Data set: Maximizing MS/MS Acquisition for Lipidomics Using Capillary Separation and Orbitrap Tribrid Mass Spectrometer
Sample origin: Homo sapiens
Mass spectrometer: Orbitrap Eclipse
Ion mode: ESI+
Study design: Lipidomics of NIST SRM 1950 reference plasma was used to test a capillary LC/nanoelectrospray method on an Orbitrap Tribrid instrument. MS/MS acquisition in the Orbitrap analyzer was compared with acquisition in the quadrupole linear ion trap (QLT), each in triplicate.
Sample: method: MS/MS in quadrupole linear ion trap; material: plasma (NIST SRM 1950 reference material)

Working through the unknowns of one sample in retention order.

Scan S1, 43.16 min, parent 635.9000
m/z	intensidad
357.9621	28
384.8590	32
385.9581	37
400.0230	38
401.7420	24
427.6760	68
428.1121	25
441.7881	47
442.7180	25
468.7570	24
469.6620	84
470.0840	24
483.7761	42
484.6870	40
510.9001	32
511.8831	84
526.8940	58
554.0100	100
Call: Reads as inorganic or metal-containing ion. Confidence 0.65.

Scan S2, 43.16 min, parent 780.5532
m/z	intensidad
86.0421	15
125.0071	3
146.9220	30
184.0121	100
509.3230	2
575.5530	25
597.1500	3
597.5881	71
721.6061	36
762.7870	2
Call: Best ion formula, uncertain: C42H80NNaO8P+. Another ion of the same compound would help confirm this.

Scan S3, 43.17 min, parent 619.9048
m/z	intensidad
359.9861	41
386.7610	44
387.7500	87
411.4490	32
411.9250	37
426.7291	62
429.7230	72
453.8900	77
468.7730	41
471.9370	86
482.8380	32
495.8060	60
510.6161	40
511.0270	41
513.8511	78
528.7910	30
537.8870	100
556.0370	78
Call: Reads as inorganic or metal-containing ion. Confidence 0.65.

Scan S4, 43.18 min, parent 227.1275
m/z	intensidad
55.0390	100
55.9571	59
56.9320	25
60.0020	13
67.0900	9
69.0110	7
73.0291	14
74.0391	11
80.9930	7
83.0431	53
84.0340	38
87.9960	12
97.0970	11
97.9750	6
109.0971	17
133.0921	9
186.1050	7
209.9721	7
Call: Composition C12H19O4+; not identified further. This scan alone may not settle the call. Some main peaks are unassigned, so the spectrum may be mixed.

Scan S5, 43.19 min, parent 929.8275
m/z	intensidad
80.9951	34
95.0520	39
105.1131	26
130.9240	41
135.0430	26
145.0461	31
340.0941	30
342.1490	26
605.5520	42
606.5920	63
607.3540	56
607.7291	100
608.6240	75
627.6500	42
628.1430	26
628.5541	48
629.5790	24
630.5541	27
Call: Best ion formula, uncertain: C58H109N2O6+. Another ion of the same compound would help confirm this.

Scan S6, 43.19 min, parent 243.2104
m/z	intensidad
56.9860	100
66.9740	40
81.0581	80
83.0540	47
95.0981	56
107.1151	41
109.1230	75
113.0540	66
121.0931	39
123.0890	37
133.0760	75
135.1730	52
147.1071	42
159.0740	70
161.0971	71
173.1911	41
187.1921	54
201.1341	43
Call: No confident formula. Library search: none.

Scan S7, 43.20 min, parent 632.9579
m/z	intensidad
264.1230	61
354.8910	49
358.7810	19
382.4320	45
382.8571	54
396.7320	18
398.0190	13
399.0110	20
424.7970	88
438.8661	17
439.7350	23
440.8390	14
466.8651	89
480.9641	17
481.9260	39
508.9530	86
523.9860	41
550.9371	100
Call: Reads as inorganic or metal-containing ion. Confidence 0.65.

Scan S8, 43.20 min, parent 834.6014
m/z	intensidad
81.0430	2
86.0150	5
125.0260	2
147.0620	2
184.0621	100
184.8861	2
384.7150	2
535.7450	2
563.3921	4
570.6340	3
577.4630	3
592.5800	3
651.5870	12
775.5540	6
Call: Best ion formula, uncertain: C48H85NO8P+.

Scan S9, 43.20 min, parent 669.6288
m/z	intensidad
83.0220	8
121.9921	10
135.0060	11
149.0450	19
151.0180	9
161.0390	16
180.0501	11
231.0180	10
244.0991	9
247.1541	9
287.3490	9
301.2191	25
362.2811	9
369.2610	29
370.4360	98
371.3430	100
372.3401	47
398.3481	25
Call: No confident formula. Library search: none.

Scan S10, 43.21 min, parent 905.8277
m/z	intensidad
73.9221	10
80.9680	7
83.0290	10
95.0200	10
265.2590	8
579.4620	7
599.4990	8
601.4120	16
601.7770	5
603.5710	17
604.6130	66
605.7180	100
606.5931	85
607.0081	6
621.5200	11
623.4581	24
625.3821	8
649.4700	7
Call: Best ion formula, uncertain: C56H109N2O6+. Another ion of the same compound would help confirm this. Confidence 0.77.
Annotated peaks: 621.5200 C37H69N2O5+; 603.5710 C40H75O3+; 599.4990 C34H67N2O6+; 579.4620 C35H63O6+

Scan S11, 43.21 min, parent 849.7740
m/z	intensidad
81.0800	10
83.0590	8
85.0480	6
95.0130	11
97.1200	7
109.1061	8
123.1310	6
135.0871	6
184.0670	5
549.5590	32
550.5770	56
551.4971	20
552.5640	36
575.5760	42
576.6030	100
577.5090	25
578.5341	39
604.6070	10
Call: Best ion formula, uncertain: C53H102NO6+. The selected precursor is its M+1 isotope peak.

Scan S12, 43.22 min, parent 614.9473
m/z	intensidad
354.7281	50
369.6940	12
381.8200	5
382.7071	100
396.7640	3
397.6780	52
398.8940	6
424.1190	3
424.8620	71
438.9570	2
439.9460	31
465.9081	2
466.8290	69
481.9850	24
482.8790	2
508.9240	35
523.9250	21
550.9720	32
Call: Reads as inorganic or metal-containing ion. Confidence 0.65.

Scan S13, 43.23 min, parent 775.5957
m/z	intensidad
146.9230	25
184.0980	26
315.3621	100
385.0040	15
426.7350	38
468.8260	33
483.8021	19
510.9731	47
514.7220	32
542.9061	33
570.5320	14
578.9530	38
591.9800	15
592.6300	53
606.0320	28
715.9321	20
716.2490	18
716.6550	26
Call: Best ion formula, uncertain: C42H84N2O8P+. Some main peaks are unassigned, so the spectrum may be mixed.

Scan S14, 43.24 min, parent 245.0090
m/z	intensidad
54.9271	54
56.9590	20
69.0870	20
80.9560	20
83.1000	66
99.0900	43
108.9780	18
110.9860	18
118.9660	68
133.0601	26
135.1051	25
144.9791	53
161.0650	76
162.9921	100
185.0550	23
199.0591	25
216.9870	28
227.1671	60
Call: No confident formula. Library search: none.

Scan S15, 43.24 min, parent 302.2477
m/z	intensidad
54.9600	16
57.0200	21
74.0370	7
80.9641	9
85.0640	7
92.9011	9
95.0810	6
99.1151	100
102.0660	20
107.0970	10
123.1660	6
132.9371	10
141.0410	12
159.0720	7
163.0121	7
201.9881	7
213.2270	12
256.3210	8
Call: Best ion formula, uncertain: C20H32NO+. Some main peaks are unassigned, so the spectrum may be mixed.
